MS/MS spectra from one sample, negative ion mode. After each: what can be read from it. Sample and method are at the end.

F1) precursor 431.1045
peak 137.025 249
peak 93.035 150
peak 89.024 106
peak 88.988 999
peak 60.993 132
Ranked ion formulas (unconfirmed): C14H23O15- (score 0.89, explains 82%); C15H19N4O11- (score 0.08, explains 87%). Top candidate: [M+CH3COO]- of C12H20O13. Under C14H23O15-: main product ions: 137.025 C7H5O3-, 93.035 C6H5O-, 89.024 C3H5O3-, 88.988 C2HO4-, 60.993 CHO3-. CE 27.5.

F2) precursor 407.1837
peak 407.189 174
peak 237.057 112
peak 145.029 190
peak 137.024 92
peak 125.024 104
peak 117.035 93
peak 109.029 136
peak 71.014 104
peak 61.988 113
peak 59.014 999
By mass alone: 109.029 C6H5O2-, 71.014 C3H3O2-, 59.014 C2H3O2-. CE 27.5.

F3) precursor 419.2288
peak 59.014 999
Tentative composition C20H35O9-. Estimated probability 0.81. CE 27.5.
Annotated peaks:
59.014 C2H3O2-

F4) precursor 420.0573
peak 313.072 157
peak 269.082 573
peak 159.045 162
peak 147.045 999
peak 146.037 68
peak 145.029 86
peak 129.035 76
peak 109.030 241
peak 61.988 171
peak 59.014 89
By mass alone: 109.030 C6H5O2-, 59.014 C2H3O2-. Ranked ion formulas (unconfirmed): C18H13F2N3O5P- (score 0.09, explains 97%). CE 27.5.

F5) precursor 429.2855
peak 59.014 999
Tentative composition C23H41O7-. Estimated probability 0.67. CE 27.5.
Annotated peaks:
59.014 C2H3O2-

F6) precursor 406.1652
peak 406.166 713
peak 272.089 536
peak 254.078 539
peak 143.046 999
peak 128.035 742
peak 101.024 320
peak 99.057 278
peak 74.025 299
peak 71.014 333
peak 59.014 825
[M-H]- of C16H29N3O7S; a weak lead is CCCCCC(O)SCC(NC(=O)CCC(N)C(=O)O)C(=O)NCC(=O)O or something close to it. Estimated probability 0.52. CE 27.5.
Annotated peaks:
59.014 C2H3O2-
71.014 C3H3O2-
74.025 C2H4NO2-
99.057 C4H7N2O-
101.024 C4H5O3-
128.035 C5H6NO3-
143.046 C5H7N2O3-
254.078 C10H12N3O5- (C6H16O2S lost)
272.089 C10H14N3O6- (C6H14OS lost)
406.166 C16H28N3O7S- (precursor)

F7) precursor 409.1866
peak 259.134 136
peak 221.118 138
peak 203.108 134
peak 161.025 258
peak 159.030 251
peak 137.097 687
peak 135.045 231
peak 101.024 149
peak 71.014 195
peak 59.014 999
Ion C21H29O8-, likely [M-H]- of C21H30O8; structure open. Estimated probability 0.87. CE 27.5.
Annotated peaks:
59.014 C2H3O2-
71.014 C3H3O2-
101.024 C4H5O3-
135.045 C8H7O2-
137.097 C9H13O-
159.030 C6H7O5-
161.025 C9H5O3-
203.108 C13H15O2-
259.134 C16H19O3- (C5H10O5 lost)

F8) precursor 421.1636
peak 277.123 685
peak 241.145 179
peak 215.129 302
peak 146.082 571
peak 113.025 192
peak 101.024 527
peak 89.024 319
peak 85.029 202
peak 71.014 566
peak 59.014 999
By mass alone: 146.082 C6H12NO3-, 113.025 C5H5O3-, 101.024 C4H5O3-, 89.024 C3H5O3-, 85.029 C4H5O2-, 71.014 C3H3O2-, 59.014 C2H3O2-. Often a marker: 113.025 (hexuronic acid or hexose fragment), 89.024 (lactate); isomers are possible. CE 27.5.

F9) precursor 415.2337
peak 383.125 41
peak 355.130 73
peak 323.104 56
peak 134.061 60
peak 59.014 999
By mass alone: 134.061 C8H8NO-, 59.014 C2H3O2-. CE 27.5.

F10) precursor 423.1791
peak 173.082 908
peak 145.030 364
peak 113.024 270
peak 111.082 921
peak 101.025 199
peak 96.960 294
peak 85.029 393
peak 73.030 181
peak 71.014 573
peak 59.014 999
By mass alone: 113.024 C5H5O3-, 111.082 C7H11O-, 101.025 C4H5O3-, 85.029 C4H5O2-, 73.030 C3H5O2-, 71.014 C3H3O2-, 59.014 C2H3O2-. Often a marker: 113.024 (hexuronic acid or hexose fragment); isomers are possible. CE 27.5.

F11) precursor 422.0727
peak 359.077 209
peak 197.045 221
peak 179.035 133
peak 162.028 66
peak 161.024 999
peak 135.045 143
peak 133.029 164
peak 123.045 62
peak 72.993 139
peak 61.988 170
By mass alone: 123.045 C7H7O2-, 72.993 C2HO3-. CE 27.5.

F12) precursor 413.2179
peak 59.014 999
Tentative composition C21H33O8-. Estimated probability 0.89. CE 27.5.
Candidates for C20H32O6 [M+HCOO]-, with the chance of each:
25% Platenolide A, CCC1CC(C)C(=O)C=CC=CCC(C)OC(=O)CC(O)C(OC)C1O
75% none of these
Annotated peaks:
59.014 C2H3O2-

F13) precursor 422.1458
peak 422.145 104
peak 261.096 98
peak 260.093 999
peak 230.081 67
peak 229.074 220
Ion C20H24NO9-, likely [M-H]- of C20H25NO9; structure open. Estimated probability 0.73. CE 27.5.
Annotated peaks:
229.074 C13H11NO3-•
260.093 C14H14NO4- (C6H10O5 lost)
422.145 C20H24NO9- (precursor)

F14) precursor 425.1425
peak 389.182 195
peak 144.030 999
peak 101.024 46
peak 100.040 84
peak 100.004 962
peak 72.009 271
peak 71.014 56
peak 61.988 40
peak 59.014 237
Ranked ion formulas (unconfirmed): C16H29N2O7S2- (score 0.59, explains 88%). Top candidate: [M-H]- of C16H30N2O7S2. Under C16H29N2O7S2-: fragment formulas: 144.030 C5H6NO4-, 101.024 C4H5O3-, 100.040 C4H6NO2-, 100.004 C3H2NO3-, 72.009 C2H2NO2-, 71.014 C3H3O2-, 59.014 C2H3O2-. CE 27.5.

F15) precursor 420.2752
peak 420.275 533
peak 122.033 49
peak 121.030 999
Tentative composition C24H38NO5-. Estimated probability 0.69. CE 27.5.
Annotated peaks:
121.030 C7H5O2-
420.275 C24H38NO5- (precursor)

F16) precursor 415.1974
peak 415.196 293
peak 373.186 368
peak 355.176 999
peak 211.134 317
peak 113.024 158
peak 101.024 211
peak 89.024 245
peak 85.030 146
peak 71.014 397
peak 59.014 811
The ion is C20H31O9-. Estimated probability 1.00. CE 27.5.
Annotated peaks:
59.014 C2H3O2-
71.014 C3H3O2-
85.030 C4H5O2-
89.024 C3H5O3-
101.024 C4H5O3-
113.024 C5H5O3-
211.134 C12H19O3-
415.196 C20H31O9- (precursor)

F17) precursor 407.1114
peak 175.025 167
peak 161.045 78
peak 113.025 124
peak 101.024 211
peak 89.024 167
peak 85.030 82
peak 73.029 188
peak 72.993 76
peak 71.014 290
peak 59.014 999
By mass alone: 113.025 C5H5O3-, 101.024 C4H5O3-, 89.024 C3H5O3-, 85.030 C4H5O2-, 73.029 C3H5O2-, 72.993 C2HO3-, 71.014 C3H3O2-, 59.014 C2H3O2-. Often a marker: 89.024 (lactate); isomers are possible. CE 27.5.

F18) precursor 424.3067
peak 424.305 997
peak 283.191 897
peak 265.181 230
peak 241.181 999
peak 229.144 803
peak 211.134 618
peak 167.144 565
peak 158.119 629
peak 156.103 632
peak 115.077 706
Ion C24H42NO5-, likely [M-H]- of C24H43NO5; structure open. Estimated probability 0.85. CE 27.5.
Annotated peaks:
115.077 C6H11O2-
156.103 C8H14NO2-
158.119 C8H16NO2-
167.144 C11H19O-
211.134 C12H19O3-
229.144 C12H21O4- (C12H21NO lost)
241.181 C14H25O3- (C10H17NO2 lost)
265.181 C16H25O3- (C8H17NO2 lost)
283.191 C16H27O4- (C8H15NO lost)
424.305 C24H42NO5- (precursor)

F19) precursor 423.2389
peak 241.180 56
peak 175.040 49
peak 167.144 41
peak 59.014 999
Tentative composition C23H35O7-. Estimated probability 0.74. CE 27.5.
Annotated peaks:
59.014 C2H3O2-
167.144 C11H19O-
175.040 C10H7O3-

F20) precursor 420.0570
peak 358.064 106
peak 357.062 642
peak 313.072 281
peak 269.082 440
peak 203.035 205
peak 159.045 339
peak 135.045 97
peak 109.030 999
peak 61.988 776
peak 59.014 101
By mass alone: 109.030 C6H5O2-, 59.014 C2H3O2-. CE 27.5.

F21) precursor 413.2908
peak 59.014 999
Ion C23H41O6-, likely [M-H]- of C23H42O6; structure open. Estimated probability 0.90. CE 27.5.
Annotated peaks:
59.014 C2H3O2-

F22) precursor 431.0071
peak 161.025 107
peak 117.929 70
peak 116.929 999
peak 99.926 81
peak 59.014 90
Reads as inorganic or metal-containing ion. Estimated probability 0.80. CE 27.5.

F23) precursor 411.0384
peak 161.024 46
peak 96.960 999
Ion C17H15O10S-, likely [M-H]- of C17H16O10S; structure open. Estimated probability 0.84. CE 27.5.
Annotated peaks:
96.960 HO4S-
161.024 C9H5O3-

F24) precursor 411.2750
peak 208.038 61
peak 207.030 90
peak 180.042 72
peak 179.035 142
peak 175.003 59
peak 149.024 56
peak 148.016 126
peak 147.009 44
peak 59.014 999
Tentative composition C23H39O6-. Estimated probability 0.70. CE 27.5.
Annotated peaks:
59.014 C2H3O2-
179.035 C9H7O4-

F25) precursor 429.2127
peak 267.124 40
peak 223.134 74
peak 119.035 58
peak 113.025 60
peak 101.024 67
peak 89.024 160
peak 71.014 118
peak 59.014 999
Ion C21H33O9-, likely [M-H]- of C21H34O9; structure open. Estimated probability 0.73. CE 27.5.
Annotated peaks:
59.014 C2H3O2-
71.014 C3H3O2-
89.024 C3H5O3-
101.024 C4H5O3-
113.025 C5H5O3-
119.035 C4H7O4-
223.134 C13H19O3-
267.124 C14H19O5- (C7H14O4 lost)

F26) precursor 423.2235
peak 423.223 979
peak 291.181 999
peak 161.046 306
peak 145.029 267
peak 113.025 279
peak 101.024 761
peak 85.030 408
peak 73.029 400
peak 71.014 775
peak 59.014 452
[M-H]- of C19H36O10; a weak lead is CCCCCCCCOC1OC(COC2OCC(O)C(O)C2O)C(O)C(O)C1O or something close to it. Estimated probability 0.69. CE 27.5.
Annotated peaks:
59.014 C2H3O2-
71.014 C3H3O2-
73.029 C3H5O2-
85.030 C4H5O2-
101.024 C4H5O3-
113.025 C5H5O3-
145.029 C9H5O2-
161.046 C6H9O5-
291.181 C14H27O6- (C5H8O4 lost)
423.223 C19H35O10- (precursor)

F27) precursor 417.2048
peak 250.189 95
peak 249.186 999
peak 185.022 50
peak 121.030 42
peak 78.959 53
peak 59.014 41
Ranked ion formulas (unconfirmed): C20H34O7P- (score 0.86, explains 84%). Top candidate: [M-H]- of C20H35O7P. Under C20H34O7P-: fragment formulas: 249.186 C16H25O2-, 185.022 C4H10O6P-, 121.030 C7H5O2-, 78.959 O3P-, 59.014 C2H3O2-. CE 27.5.

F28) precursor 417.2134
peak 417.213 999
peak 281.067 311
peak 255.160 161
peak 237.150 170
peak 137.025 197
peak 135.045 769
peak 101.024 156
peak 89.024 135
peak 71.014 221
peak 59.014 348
Ion C20H33O9-, likely [M-H]- of C20H34O9; structure open. Estimated probability 0.82. CE 27.5.
Annotated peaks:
59.014 C2H3O2-
71.014 C3H3O2-
89.024 C3H5O3-
101.024 C4H5O3-
135.045 C8H7O2-
137.025 C7H5O3-
237.150 C14H21O3- (C6H12O6 lost)
255.160 C14H23O4- (C6H10O5 lost)
417.213 C20H33O9- (precursor)

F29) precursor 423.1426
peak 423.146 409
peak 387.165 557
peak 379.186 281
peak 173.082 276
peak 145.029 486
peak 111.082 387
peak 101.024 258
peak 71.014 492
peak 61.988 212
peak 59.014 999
By mass alone: 111.082 C7H11O-, 101.024 C4H5O3-, 71.014 C3H3O2-, 59.014 C2H3O2-. CE 27.5.

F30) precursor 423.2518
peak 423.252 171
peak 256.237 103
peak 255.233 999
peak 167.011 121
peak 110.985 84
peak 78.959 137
[M-H]- of C20H41O7P; a weak lead is CCCCCCCCCCCCCCCC(=O)OCC(O)COP(=O)(O)OC or something close to it. Estimated probability 0.56. CE 27.5.
Candidates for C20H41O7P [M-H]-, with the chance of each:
56% CCCCCCCCCCCCCCCC(=O)OCC(O)COP(=O)(O)OC
4% CCCCCCCCCCCCCCCC(=O)OC(CO)COP(=O)(O)OC (in silico)
4% (2-methoxy-3-phosphonooxypropyl) hexadecanoate, CCCCCCCCCCCCCCCC(=O)OCC(COP(=O)(O)O)OC
36% none of these
Annotated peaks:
78.959 O3P-
110.985 CH4O4P-
167.011 C4H8O5P-
255.233 C16H31O2- (C4H9O5P lost)
423.252 C20H40O7P- (precursor)

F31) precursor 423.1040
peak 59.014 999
By mass alone: 59.014 C2H3O2-. Ranked ion formulas (unconfirmed): C18H19N2O10- (score 0.34, explains 94%). CE 27.5.

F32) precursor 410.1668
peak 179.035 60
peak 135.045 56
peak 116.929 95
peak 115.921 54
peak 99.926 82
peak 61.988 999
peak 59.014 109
Ranked ion formulas (unconfirmed): C16H28NO11- (score 0.79, explains 56%). Under C16H28NO11-: assigned ions: 179.035 C9H7O4-, 135.045 C8H7O2-, 59.014 C2H3O2-. CE 27.5.

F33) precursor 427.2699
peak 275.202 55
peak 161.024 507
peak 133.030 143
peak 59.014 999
Ranked ion formulas (unconfirmed): C23H39O7- (score 0.88, explains 77%). Under C23H39O7-: peaks explained: 275.202 C18H27O2-, 161.024 C9H5O3-, 133.030 C8H5O2-, 59.014 C2H3O2-. CE 27.5.

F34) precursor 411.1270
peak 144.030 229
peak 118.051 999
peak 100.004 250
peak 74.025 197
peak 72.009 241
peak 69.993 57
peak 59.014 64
[M-H]- of C15H20N6O8, probably N6-Threonylcarbamoyladenosine, CC(O)C(NC(=O)Nc1ncnc2c1ncn2C1OC(CO)C(O)C1O)C(=O)O. Estimated probability 0.85. CE 27.5.
Candidates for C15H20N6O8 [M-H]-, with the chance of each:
85% N6-Threonylcarbamoyladenosine, CC(O)C(NC(=O)Nc1ncnc2c1ncn2C1OC(CO)C(O)C1O)C(=O)O
15% none of these
Annotated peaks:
59.014 C2H3O2- acetate or sugar cross-ring ion
69.993 C2NO2-
72.009 C2H2NO2-
74.025 C2H4NO2- glycinate
100.004 C3H2NO3-
118.051 C4H8NO3-
144.030 C5H6NO4-

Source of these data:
Study organism: Perilla frutescens
Instrument: Q Exactive
Project: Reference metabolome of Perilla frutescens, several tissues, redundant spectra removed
